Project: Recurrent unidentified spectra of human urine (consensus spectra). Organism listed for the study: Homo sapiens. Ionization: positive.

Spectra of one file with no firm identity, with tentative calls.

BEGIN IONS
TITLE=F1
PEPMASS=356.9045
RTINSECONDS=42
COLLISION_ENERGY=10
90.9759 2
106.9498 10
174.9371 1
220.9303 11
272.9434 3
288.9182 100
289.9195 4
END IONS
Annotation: Likely inorganic or metal-containing ion.

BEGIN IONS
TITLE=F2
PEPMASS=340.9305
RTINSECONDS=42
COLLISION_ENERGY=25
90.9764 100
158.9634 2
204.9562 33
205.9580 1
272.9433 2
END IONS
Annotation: Likely inorganic or metal-containing ion.

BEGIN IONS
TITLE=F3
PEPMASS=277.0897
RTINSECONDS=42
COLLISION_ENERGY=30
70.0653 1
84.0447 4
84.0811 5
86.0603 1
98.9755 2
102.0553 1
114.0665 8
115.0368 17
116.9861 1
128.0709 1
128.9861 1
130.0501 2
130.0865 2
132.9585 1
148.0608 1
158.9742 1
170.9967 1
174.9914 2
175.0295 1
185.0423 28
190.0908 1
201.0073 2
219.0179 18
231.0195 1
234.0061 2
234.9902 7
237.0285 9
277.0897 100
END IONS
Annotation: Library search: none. No confident formula. Losses from the precursor: C6H10O5 to 115.0368. By mass alone: 130.0865 C6H12NO2+, 130.0501 C5H8NO3+, 114.0665 C4H8N3O+, 84.0811 C5H10N+, 84.0447 C4H6NO+. Often a marker: 84.0811 (lysine or pipecolate immonium); isomers are possible.
